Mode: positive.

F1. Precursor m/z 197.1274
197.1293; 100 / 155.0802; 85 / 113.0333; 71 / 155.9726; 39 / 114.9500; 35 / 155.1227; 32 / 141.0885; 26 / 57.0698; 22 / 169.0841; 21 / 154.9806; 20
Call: Precursor loses C3H6 to 155.0802. Small ions: 57.0698 C4H9+. Formula: undetermined. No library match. RT 9.8 min.

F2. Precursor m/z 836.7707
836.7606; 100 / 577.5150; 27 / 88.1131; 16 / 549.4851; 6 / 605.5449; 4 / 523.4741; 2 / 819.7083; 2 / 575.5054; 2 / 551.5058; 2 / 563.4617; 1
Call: Composition C52H102NO6+; not identified further. This scan alone may not settle the call. RT 9.8 min.

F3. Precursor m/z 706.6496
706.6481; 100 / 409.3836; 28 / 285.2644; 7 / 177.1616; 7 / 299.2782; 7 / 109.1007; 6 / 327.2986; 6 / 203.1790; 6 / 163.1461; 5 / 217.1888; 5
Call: Composition C48H84NO2+; not identified further. RT 10.0 min.

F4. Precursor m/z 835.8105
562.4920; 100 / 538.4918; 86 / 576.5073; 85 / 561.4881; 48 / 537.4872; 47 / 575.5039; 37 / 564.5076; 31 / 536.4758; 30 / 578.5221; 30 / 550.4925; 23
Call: Best ion formula, uncertain: C54H107O5+. RT 10.3 min.

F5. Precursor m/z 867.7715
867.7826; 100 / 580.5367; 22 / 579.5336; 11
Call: Best ion formula, uncertain: C55H104NaO5+. This ion alone may not settle the call. RT 11.0 min.

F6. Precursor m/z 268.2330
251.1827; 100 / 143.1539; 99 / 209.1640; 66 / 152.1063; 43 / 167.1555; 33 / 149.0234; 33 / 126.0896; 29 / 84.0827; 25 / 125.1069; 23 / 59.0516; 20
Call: Formula: undetermined. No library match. RT 12.6 min.

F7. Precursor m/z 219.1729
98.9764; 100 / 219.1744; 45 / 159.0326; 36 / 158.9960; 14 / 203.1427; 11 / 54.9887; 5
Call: Best ion formula, uncertain: C15H23O+. The call may need more than this one scan. Much of the strong signal is not assigned to this ion. RT 14.3 min.

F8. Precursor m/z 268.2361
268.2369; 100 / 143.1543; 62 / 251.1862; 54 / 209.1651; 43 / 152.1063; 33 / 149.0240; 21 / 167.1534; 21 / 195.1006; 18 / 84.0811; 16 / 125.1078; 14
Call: Small ions: 143.1543 C8H19N2+. Formula: undetermined. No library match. RT 14.8 min.

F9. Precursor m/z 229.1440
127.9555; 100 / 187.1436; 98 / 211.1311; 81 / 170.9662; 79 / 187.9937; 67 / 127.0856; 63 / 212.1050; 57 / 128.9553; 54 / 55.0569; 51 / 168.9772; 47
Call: Formula: undetermined. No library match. RT 15.3 min.

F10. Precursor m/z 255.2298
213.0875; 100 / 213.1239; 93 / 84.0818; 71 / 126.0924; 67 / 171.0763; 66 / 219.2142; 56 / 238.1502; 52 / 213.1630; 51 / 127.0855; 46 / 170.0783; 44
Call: Formula: undetermined. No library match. RT 17.8 min.

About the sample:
Organism: Homo sapiens
Material: plasma
Dataset: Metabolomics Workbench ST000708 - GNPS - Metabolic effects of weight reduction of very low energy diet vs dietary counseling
